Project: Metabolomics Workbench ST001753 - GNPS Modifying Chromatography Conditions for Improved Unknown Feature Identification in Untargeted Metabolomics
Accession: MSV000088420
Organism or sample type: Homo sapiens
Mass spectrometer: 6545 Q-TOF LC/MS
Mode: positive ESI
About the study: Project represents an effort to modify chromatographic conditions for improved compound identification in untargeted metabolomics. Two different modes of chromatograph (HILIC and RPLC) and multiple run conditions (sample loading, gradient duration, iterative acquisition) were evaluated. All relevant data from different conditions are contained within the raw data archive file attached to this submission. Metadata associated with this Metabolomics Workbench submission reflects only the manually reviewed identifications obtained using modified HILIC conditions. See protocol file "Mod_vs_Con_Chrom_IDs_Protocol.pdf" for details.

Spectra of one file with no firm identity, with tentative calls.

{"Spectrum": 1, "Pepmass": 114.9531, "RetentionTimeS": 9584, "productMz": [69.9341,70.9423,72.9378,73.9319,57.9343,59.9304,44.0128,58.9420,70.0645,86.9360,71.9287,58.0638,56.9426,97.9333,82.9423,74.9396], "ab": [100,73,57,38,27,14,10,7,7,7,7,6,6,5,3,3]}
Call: Likely inorganic or metal-containing ion.

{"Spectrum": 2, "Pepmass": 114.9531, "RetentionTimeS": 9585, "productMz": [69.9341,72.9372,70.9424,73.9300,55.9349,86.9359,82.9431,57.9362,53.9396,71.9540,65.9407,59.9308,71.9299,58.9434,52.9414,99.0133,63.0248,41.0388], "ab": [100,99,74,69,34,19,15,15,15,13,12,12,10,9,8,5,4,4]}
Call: Likely inorganic or metal-containing ion.

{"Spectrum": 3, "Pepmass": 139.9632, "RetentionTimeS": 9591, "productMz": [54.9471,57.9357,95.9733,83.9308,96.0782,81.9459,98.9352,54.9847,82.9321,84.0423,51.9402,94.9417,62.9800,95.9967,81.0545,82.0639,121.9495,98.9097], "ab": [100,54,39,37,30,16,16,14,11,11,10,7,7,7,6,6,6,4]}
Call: Likely inorganic or metal-containing ion.

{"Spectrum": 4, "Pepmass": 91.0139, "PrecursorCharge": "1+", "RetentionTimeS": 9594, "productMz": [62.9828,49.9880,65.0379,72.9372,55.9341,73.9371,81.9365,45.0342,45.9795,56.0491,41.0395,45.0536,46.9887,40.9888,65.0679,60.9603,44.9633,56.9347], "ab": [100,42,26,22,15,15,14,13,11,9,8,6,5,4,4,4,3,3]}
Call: Likely inorganic or metal-containing ion.

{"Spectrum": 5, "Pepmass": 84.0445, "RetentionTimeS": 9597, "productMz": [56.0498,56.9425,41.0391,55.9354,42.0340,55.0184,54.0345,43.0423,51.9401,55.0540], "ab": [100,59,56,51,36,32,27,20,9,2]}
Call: Best ion formula, uncertain: C4H6NO+. The call may need more than this one scan.
Peak formulas, by exact mass: 56.0498: C3H6N+ (CO lost) | 55.0184: C3H3O+ (CH3N lost) | 54.0345: C3H4N+ (CH2O lost) | 42.0340: C2H4N+ (C2H2O lost) | 41.0391: C3H5+ (HNCO lost)

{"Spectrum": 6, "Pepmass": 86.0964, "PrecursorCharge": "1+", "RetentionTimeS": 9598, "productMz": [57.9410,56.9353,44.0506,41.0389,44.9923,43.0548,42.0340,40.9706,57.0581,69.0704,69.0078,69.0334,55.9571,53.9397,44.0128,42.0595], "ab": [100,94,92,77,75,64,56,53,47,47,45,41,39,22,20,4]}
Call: Best ion formula, uncertain: C5H12N+. The call may need more than this one scan. Some main peaks are unassigned, so the spectrum may be mixed.

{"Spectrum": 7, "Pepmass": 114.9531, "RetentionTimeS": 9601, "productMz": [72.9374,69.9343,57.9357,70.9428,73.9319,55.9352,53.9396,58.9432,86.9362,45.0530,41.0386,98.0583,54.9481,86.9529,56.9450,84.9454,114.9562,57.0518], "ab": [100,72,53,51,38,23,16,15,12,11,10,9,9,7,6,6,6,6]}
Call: Likely inorganic or metal-containing ion.

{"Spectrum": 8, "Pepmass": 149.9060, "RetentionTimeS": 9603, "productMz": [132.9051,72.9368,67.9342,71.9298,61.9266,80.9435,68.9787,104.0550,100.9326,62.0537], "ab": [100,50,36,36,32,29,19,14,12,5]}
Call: Likely inorganic or metal-containing ion.

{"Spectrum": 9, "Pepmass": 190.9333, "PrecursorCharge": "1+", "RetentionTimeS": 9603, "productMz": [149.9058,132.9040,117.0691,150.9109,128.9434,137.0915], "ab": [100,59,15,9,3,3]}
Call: Likely inorganic or metal-containing ion.

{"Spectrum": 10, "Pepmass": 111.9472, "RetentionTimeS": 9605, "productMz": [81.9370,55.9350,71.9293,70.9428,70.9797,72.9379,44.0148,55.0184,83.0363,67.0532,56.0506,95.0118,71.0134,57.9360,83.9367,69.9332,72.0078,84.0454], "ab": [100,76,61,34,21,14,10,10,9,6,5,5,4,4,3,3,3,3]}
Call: Likely inorganic or metal-containing ion.

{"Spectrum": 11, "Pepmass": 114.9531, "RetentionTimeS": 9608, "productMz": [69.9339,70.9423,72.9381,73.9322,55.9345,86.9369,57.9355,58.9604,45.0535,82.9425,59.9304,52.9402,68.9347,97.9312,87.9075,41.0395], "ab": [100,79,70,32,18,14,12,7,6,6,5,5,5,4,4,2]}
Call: Likely inorganic or metal-containing ion.

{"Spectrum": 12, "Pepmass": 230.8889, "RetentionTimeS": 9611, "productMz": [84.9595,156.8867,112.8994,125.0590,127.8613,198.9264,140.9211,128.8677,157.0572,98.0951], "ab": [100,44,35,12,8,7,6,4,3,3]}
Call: Likely inorganic or metal-containing ion.

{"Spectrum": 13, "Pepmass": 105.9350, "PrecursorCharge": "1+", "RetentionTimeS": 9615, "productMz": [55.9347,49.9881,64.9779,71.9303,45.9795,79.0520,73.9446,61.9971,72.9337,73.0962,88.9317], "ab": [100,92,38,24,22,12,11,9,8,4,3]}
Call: Likely inorganic or metal-containing ion.

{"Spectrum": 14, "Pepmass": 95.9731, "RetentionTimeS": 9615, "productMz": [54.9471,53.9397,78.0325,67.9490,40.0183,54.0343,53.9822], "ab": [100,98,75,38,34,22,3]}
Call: Likely inorganic or metal-containing ion.

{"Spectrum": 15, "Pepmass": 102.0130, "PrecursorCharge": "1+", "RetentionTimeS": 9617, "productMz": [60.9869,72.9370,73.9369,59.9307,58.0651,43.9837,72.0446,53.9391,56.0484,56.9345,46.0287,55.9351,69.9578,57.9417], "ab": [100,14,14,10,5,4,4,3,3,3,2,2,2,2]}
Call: Likely inorganic or metal-containing ion.

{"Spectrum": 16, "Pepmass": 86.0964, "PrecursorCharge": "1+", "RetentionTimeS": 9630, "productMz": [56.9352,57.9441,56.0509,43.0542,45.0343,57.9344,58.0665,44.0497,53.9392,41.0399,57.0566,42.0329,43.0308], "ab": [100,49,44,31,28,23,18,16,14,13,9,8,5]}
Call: Best ion formula, uncertain: C5H12N+. The call may need more than this one scan. Some main peaks are unassigned, so the spectrum may be mixed.

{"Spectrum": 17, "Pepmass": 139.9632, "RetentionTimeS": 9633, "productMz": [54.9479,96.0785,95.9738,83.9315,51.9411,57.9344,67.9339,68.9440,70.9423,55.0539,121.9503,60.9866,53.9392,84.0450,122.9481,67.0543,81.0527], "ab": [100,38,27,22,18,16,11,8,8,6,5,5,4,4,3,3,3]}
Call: Likely inorganic or metal-containing ion.

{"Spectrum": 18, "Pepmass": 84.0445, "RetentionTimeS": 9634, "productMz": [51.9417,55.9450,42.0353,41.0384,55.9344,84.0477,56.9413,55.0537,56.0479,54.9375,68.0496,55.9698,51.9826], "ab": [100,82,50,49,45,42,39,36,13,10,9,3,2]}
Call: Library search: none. Formula: undetermined. Mass differences fit HNCO to 41.0384. By mass alone: 68.0496 C4H6N+, 41.0384 C3H5+.

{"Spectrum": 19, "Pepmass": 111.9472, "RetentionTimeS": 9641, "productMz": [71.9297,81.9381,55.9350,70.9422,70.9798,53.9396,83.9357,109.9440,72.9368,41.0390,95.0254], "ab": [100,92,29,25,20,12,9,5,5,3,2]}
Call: Likely inorganic or metal-containing ion.

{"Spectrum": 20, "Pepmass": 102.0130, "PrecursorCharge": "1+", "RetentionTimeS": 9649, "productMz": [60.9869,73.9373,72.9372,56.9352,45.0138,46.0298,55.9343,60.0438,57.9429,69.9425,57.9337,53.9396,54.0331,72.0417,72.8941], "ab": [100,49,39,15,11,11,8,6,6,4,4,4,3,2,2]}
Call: Likely inorganic or metal-containing ion.

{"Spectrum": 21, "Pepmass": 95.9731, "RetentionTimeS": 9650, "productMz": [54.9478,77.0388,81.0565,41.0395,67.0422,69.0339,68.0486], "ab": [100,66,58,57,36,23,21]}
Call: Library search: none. Formula: undetermined.

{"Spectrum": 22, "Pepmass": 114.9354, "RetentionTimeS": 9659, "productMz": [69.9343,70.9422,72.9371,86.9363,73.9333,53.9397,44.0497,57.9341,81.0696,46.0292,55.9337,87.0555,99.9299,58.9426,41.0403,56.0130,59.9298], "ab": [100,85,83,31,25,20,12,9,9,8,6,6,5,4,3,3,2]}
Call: Likely inorganic or metal-containing ion.

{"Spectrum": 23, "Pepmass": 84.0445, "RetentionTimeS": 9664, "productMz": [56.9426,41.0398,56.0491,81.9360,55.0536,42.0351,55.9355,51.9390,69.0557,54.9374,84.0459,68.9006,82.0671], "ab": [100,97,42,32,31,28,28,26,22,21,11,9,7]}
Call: Best ion formula, uncertain: C4H6NO+. The call may need more than this one scan. Some main peaks are unassigned, so the spectrum may be mixed.

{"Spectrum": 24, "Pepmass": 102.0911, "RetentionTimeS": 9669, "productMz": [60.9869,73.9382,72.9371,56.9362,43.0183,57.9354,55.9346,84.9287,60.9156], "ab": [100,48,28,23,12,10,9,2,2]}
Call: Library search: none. Formula: undetermined. Mass differences fit C3H9N to 43.0183. By mass alone: 43.0183 C2H3O+.

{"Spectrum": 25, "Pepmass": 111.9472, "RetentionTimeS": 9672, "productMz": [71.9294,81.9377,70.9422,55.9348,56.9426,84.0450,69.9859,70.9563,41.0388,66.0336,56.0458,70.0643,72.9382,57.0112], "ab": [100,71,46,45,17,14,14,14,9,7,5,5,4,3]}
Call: Likely inorganic or metal-containing ion.
